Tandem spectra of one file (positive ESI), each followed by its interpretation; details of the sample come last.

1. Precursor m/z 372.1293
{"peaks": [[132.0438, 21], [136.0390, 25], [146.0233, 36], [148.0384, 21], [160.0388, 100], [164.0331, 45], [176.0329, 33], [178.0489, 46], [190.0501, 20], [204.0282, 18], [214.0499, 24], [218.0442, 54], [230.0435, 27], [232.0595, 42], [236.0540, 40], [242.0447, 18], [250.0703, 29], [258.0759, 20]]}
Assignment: Likely metal adduct ion. It comes off at 150 s.

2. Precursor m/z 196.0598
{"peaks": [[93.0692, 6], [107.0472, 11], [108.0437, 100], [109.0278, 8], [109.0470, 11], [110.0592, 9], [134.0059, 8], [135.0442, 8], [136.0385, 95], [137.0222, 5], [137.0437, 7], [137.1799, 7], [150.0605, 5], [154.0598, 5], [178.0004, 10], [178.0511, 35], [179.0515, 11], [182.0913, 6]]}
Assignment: Likely N-Acetyl Mesalazine, CC(=O)Nc1ccc(O)c(C(=O)O)c1 or a close isomer (C9H9NO4, [M+H]+). Likely class: Benzene and substituted derivatives. It comes off at 156 s.
Candidates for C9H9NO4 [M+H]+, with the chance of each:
- N-Acetyl Mesalazine, CC(=O)Nc1ccc(O)c(C(=O)O)c1, p=0.46
- not listed, p=0.54
Peak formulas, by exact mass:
- 93.0692: C7H9+
- 107.0472: C7H7O+
- 108.0437: C6H6NO+
- 109.0278: C6H5O2+
- 110.0592: C6H8NO+
- 135.0442: C8H7O2+
- 136.0385: C7H6NO2+
- 137.0222: C7H5O3+

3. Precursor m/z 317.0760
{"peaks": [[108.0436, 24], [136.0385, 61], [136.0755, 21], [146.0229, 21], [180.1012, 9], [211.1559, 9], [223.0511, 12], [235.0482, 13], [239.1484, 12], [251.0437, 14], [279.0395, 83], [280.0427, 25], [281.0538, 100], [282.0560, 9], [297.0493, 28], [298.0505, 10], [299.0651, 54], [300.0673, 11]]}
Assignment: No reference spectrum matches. Formula candidates: C15H13N2O6+ (72% of fragment height); C16H14FN2O2S+ (82% of fragment height). The first would be C15H12N2O6 as [M+H]+. Under C15H13N2O6+: fragment formulas: 299.0651 C15H11N2O5+, 281.0538 C15H9N2O4+, 223.0511 C13H7N2O2+, 136.0385 C7H6NO2+, 108.0436 C6H6NO+. Precursor loses H2O to 299.0651, 2 H2O to 281.0538. It comes off at 161 s.

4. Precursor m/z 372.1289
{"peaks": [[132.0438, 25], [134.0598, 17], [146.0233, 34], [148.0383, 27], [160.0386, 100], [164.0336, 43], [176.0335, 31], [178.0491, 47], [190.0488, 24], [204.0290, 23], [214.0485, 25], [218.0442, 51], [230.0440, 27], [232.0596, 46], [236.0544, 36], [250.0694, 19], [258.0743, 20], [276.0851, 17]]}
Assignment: Likely metal adduct ion. It comes off at 163 s.

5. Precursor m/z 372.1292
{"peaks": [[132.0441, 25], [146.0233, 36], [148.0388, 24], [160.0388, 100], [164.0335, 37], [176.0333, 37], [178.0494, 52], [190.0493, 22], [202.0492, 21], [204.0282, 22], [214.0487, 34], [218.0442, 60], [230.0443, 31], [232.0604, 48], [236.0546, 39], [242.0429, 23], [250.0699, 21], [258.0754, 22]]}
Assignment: Likely metal adduct ion. It comes off at 164 s.

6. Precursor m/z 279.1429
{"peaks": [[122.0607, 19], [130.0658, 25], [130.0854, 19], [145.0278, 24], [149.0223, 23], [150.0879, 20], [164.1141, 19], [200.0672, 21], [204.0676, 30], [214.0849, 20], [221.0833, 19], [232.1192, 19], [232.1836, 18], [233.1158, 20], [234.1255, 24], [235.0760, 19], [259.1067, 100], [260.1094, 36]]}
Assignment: Ion formula probably C12H23O7+. This spectrum alone may not be enough to confirm it. Some main peaks are unassigned, so the spectrum may be mixed. It comes off at 166 s.

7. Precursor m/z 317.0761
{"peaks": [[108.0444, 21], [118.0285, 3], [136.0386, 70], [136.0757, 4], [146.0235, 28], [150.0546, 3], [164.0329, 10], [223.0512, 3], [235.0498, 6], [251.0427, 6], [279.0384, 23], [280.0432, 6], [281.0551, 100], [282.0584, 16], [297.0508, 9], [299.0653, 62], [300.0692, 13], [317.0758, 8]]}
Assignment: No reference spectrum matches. Formula candidates: C16H14FN2O2S+ (90% of fragment height). Precursor loses H2O to 299.0653, 2 H2O to 281.0551. It comes off at 167 s.

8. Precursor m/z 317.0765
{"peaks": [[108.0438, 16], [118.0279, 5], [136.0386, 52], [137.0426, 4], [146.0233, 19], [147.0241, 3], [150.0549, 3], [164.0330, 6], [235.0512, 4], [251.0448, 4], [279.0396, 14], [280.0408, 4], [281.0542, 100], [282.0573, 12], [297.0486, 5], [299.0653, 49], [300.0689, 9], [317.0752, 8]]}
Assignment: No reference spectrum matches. Formula candidates: C15H13N2O6+ (82% of fragment height). The first would be C15H12N2O6 as [M+H]+. Under C15H13N2O6+: fragment formulas: 299.0653 C15H11N2O5+, 281.0542 C15H9N2O4+, 164.0330 C8H6NO3+, 136.0386 C7H6NO2+, 118.0279 C7H4NO+, 108.0438 C6H6NO+. Precursor loses H2O to 299.0653, 2 H2O to 281.0542. It comes off at 169 s.

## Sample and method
The study covers: Homo sapiens, Rattus norvegicus
Instrument: maXis
Preparation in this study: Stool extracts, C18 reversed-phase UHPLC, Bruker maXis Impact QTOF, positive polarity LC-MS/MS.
Material: stool
Method: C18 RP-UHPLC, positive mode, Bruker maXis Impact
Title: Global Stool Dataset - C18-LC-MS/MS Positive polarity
